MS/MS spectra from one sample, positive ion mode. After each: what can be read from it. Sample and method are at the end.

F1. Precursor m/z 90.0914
**WEAK** 55.055 [C4H7+ loss of H2O + NH3]; 70.065; 72.937
**STRONG** 72.081 [C4H10N+ loss of H2O]; 88.004; 90.091 [C4H12NO+ precursor]
-> [M+H]+ of C4H11NO, probably Dimethylethanolamine, CN(C)CCO. Likely class: Organonitrogen compounds. (p = 0.74). Retention time: 0.2 min.
Ranked candidates for C4H11NO [M+H]+: 0.74 Dimethylethanolamine, CN(C)CCO | 0.04 1-(dimethylamino)ethanol, CC(O)N(C)C | 0.03 1-(methylamino)propan-2-ol, CNCC(C)O | 0.19 other

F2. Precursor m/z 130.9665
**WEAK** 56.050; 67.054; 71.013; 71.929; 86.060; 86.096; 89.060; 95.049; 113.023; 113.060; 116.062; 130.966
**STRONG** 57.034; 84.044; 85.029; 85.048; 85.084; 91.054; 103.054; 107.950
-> Reads as inorganic or metal-containing ion. This scan alone may not settle the call. (p = 0.78). Retention time: 0.2 min.

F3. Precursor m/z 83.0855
**WEAK** 53.039 [C4H5+ loss of C2H6]; 55.018; 60.958; 72.028; 83.086 [C6H11+ precursor]
**STRONG** 55.055 [C4H7+ loss of C2H4]; 56.050; 71.029
-> Ion formula C6H11+; adduct and structure open. This scan alone may not settle the call. (p = 0.98). Retention time: 0.2 min.
Ranked candidates for C6H12O [M+H-H2O]+: 0.33 3-Hexen-1-ol, CCC=CCCO | 0.07 1-hexen-3-ol, C=CC(O)CCC | 0.06 Cyclohexanol, OC1CCCCC1 | 0.54 other

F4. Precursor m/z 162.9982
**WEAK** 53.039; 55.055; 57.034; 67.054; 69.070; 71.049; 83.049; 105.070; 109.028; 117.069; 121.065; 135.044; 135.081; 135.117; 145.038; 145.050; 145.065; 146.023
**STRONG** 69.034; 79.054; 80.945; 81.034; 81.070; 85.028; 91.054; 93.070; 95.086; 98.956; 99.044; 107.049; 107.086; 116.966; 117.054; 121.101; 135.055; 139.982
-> Reads as inorganic or metal-containing ion. This scan alone may not settle the call. (p = 0.78). Retention time: 0.2 min.

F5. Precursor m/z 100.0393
**WEAK** 54.034; 55.055; 57.070; 58.065; 72.081; 82.065; 83.013 [C4H3O2+ loss of NH3]; 83.049
**STRONG** 55.018 [C3H3O+ loss of CH3NO]; 56.050 [C3H6N+ loss of CO2]; 72.044 [C3H6NO+ loss of CO]; 82.029 [C4H4NO+ loss of H2O]; 100.039 [C4H6NO2+ precursor]
-> Tentatively Succinimide, O=C1CCC(=O)N1 (C4H5NO2, [M+H]+). (p = 0.56). Retention time: 0.2 min.
Ranked candidates for C4H5NO2 [M+H]+: 0.56 Succinimide, O=C1CCC(=O)N1 | 0.12 5-iminooxolan-2-one, N=C1CCC(=O)O1 | 0.32 other

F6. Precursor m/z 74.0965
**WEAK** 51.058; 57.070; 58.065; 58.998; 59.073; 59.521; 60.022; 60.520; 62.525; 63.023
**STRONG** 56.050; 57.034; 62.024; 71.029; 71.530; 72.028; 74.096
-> Tentative composition C4H12N+. Some main peaks are unassigned, so the spectrum may be mixed. Retention time: 0.2 min.

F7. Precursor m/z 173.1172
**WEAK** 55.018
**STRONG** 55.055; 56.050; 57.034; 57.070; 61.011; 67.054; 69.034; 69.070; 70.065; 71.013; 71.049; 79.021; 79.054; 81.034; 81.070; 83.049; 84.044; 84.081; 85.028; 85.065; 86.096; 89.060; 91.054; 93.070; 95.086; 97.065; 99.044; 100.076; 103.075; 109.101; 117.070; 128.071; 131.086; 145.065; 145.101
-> Neutral losses: CH2O2 + H2O to 109.101. Fragments with one fitting formula: 128.071 C6H10NO2+, 109.101 C8H13+, 103.075 C5H11O2+, 100.076 C5H10NO+, 99.044 C5H7O2+, 97.065 C6H9O+, 95.086 C7H11+, 89.060 C4H9O2+, 85.065 C5H9O+, 85.028 C4H5O2+, 83.049 C5H7O+, 81.070 C6H9+, 71.049 C4H7O+, 71.013 C3H3O2+, 69.070 C5H9+, 69.034 C4H5O+, 67.054 C5H7+, 57.070 C4H9+, 57.034 C3H5O+, 55.055 C4H7+, 55.018 C3H3O+. Retention time: 0.2 min.

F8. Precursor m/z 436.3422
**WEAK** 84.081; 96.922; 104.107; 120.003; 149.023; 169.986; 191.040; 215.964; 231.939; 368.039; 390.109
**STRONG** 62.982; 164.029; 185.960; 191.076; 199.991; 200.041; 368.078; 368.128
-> Ion formula C26H46NO4+; adduct and structure open. This scan alone may not settle the call. Some main peaks are unassigned, so the spectrum may be mixed. Retention time: 0.2 min.

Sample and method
Organism or sample type: Mus musculus
Instrument: Q Exactive
Run details: time: 89 days post infection; material: colon contents; method: reverse phase C8, positive ESI, Q Exactive Plus, ddMS2; treatment: Trypanosoma cruzi infection
Project: Mice GIMap Large-Intestine Positive
